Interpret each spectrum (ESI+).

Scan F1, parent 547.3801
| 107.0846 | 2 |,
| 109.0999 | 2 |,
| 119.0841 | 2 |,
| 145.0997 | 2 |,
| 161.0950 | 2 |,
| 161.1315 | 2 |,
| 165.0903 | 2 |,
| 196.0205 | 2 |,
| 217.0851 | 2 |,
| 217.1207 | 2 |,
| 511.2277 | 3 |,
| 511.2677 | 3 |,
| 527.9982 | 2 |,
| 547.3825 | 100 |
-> Likely formula C27H56O9 ([M+Na]+, ion C27H56NaO9+). Class: Organooxygen compounds. Another ion of the same compound would help confirm this. Confidence 0.86. RT 589 s.

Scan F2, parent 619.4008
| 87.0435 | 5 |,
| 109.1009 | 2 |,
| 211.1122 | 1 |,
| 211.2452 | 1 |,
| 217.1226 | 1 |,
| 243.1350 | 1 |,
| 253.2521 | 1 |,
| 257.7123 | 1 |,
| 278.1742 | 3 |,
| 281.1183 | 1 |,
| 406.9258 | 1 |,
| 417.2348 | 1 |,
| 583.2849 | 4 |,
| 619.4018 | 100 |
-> Fragments with one fitting formula: 109.1009 C8H13+, 87.0435 C4H7O2+. RT 589 s.

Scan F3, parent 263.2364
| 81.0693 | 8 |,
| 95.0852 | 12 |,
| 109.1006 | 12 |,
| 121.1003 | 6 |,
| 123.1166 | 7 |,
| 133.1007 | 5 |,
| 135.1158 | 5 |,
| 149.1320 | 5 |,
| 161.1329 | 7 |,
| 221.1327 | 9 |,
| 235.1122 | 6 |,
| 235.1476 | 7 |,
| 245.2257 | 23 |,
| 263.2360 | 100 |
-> Mass differences fit H2O to 245.2257. Tentatively the lipid FA 18:2 (C18H32O2, [M+H-H2O]+). Confidence 0.63. RT 594 s.

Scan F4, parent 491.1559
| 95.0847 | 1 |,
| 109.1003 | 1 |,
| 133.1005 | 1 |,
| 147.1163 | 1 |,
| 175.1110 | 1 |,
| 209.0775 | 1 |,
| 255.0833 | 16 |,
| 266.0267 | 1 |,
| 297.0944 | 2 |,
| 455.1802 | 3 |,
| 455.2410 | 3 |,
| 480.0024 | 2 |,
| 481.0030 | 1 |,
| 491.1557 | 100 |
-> Fragments with one fitting formula: 147.1163 C11H15+, 133.1005 C10H13+, 109.1003 C8H13+, 95.0847 C7H11+. RT 606 s.

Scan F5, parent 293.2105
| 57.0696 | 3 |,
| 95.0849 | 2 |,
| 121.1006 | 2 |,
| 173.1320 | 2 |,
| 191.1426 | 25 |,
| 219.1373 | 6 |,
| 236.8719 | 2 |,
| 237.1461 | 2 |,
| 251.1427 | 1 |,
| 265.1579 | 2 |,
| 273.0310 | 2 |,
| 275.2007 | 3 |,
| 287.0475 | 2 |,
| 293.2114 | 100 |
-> Likely formula C18H28O3 ([M+H]+, ion C18H29O3+). Confidence 0.84. RT 608 s.

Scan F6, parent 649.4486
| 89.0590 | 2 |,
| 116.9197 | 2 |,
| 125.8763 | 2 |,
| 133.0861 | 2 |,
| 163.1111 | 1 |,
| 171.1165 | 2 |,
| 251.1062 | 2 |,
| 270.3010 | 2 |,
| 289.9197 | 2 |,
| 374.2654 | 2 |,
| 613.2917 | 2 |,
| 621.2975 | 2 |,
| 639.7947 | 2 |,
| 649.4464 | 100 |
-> Ion formula probably C32H66NaO11+. Another ion of the same compound would help confirm this. RT 609 s.

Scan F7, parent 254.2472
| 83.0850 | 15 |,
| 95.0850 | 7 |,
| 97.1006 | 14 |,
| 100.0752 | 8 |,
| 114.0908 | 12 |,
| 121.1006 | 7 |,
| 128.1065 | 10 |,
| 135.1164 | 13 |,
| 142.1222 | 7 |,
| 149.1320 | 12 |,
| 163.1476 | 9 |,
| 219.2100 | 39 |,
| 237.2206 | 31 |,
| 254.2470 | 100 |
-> Mass differences fit NH3 to 237.2206, H2O + NH3 to 219.2100. Likely formula C16H31NO ([M+H]+, ion C16H32NO+). Class: Fatty Acyls. Confidence 0.90. RT 613 s.

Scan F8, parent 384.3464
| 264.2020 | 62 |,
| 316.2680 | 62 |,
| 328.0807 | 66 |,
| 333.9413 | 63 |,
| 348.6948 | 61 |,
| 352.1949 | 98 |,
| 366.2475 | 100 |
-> Ion formula probably C23H46NO3+. RT 621 s.

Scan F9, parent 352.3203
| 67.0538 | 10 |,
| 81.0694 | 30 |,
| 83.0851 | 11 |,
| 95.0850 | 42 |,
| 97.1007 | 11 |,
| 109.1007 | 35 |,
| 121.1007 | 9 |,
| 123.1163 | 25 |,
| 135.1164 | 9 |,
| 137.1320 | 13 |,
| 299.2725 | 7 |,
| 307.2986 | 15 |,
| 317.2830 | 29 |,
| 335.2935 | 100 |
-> Mass differences fit NH3 to 335.2935, H2O + NH3 to 317.2830, CH3NO to 307.2986. Tentatively the lipid FA 22:3 (C22H38O2, [M+NH4]+). Confidence 0.54. RT 621 s.

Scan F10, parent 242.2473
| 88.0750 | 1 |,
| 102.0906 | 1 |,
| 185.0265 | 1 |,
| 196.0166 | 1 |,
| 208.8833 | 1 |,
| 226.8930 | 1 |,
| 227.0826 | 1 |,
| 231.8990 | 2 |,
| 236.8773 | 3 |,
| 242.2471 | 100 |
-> Fragments with one fitting formula: 102.0906 C5H12NO+, 88.0750 C4H10NO+. RT 621 s.

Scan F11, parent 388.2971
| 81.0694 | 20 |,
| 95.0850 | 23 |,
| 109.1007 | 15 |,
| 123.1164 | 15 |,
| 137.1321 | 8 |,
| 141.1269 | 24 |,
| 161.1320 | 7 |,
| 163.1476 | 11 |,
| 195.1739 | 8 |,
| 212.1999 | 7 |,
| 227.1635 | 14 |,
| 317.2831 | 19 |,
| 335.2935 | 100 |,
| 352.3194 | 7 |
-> Fragments with one fitting formula: 141.1269 C9H17O+, 123.1164 C9H15+, 109.1007 C8H13+, 95.0850 C7H11+, 81.0694 C6H9+. Candidate ion formulas, none certain: C21H43NO3P+ 0.11. RT 635 s.

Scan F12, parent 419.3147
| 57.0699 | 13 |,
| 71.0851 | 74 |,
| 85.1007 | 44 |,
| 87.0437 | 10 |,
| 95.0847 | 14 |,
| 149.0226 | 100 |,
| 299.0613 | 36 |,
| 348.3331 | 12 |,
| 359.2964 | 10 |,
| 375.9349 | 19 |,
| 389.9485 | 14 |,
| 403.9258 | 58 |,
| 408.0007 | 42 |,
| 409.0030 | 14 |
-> [M+H]+ of C26H42O4; best candidate, uncertain: Maxacalcitol, C=C1C(=CC=C2CCCC3(C)C2CCC3C(C)OCCC(C)(C)O)CC(O)CC1O. Class: Benzene and substituted derivatives. Confidence 0.57. RT 661 s.
Candidates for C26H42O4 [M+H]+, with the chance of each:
Maxacalcitol, C=C1C(=CC=C2CCCC3(C)C2CCC3C(C)OCCC(C)(C)O)CC(O)CC1O (57%)
Diisononyl phthalate, CC(C)CCCCCCOC(=O)c1ccccc1C(=O)OCCCCCCC(C)C (6%)
Octyl decyl phthalate, CCCCCCCCCCOC(=O)c1ccccc1C(=O)OCCCCCCCC (4%)
not listed (33%)

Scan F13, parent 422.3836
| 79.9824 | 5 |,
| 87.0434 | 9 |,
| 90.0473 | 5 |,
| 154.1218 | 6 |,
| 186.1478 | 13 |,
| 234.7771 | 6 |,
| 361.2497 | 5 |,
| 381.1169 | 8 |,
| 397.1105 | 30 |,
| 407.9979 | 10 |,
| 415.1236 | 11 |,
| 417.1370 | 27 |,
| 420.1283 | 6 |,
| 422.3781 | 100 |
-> Fragments with one fitting formula: 154.1218 C9H16NO+, 87.0434 C4H7O2+. RT 669 s.

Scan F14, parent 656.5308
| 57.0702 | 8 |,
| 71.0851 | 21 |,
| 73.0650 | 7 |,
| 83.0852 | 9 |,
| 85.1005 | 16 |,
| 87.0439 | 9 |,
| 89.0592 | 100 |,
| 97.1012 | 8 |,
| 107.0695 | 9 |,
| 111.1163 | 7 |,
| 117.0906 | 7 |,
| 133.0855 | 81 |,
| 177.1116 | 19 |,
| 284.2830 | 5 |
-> Tentatively CCCCCCCCCCCCCCCCOCCOCCOCCOCCOCCOCCOCCOCCOCCO or a related isomer (C34H70O10, [M+NH4]+). Class: Organooxygen compounds. Confidence 0.69. RT 681 s.
Candidates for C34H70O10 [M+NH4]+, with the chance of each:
CCCCCCCCCCCCCCCCOCCOCCOCCOCCOCCOCCOCCOCCOCCO (69%)
not listed (31%)

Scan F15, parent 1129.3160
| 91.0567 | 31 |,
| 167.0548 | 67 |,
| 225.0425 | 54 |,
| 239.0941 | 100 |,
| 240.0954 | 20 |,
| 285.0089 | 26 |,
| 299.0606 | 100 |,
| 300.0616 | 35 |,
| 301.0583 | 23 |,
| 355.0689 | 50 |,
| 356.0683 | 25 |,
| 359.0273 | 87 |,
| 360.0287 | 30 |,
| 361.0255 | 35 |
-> Reads as siloxane background ion. Confidence 0.95. RT 690 s.

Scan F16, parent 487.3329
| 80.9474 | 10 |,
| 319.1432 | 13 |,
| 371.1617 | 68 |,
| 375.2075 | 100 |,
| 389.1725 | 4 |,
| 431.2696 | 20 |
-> Mass differences fit C4H8 to 431.2696. Likely formula C30H47O3P ([M+H]+, ion C30H48O3P+). A better scan would help confirm this. Confidence 0.74. RT 703 s.
Candidates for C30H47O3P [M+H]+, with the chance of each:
bis(2,4-ditert-butylphenyl) ethyl phosphite, CCOP(Oc1ccc(C(C)(C)C)cc1C(C)(C)C)Oc1ccc(C(C)(C)C)cc1C(C)(C)C (21%)
not listed (79%)

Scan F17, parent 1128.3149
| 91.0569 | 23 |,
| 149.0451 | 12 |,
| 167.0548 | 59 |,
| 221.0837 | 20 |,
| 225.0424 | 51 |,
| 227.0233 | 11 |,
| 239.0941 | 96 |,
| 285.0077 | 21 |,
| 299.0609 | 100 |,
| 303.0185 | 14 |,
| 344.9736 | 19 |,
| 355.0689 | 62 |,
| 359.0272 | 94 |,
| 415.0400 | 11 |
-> Reads as siloxane background ion. Confidence 0.95. RT 716 s.

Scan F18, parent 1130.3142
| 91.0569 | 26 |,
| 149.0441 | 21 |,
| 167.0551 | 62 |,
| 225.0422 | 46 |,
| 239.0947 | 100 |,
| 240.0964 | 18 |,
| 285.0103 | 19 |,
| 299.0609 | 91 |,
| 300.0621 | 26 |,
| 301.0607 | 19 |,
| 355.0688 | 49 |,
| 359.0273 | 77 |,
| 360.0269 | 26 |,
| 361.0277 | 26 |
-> Reads as siloxane background ion. Confidence 0.95. RT 717 s.

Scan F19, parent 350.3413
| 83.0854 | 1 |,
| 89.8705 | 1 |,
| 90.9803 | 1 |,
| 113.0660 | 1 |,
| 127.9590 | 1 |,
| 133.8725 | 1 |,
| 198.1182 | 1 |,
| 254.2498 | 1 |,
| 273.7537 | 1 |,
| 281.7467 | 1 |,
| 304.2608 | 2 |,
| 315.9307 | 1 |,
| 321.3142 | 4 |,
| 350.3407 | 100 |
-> Ion formula probably C23H44NO+. RT 720 s.

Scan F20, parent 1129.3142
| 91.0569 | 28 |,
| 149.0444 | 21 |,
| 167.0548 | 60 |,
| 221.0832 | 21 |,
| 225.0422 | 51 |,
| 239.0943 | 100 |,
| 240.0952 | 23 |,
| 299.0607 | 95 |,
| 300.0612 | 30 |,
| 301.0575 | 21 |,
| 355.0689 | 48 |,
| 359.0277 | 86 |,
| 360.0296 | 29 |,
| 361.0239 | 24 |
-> Reads as siloxane background ion. Confidence 0.95. RT 728 s.

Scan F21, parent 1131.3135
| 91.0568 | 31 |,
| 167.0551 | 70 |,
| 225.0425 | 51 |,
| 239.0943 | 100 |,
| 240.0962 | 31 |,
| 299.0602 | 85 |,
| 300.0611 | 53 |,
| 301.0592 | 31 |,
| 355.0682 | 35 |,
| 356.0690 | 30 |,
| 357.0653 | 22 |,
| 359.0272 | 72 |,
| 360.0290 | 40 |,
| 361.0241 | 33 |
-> Reads as siloxane background ion. Confidence 0.95. RT 739 s.

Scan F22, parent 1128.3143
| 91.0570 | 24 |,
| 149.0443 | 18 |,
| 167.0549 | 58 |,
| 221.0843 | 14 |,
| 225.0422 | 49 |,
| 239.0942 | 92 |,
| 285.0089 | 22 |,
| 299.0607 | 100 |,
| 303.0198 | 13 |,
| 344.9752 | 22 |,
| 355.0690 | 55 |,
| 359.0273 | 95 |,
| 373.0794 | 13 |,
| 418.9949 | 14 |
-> Reads as siloxane background ion. Confidence 0.95. RT 741 s.

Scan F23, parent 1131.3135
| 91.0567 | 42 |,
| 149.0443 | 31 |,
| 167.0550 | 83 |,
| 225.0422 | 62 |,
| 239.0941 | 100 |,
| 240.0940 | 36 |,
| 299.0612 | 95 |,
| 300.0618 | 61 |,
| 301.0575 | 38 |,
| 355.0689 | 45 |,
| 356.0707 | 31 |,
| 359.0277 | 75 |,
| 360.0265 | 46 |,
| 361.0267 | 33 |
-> Reads as siloxane background ion. Confidence 0.95. RT 780 s.

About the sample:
Source given for the study: environmental samples
Mass spectrometer: Q Exactive
Material: deep seawater dissolved organic matter
Setting: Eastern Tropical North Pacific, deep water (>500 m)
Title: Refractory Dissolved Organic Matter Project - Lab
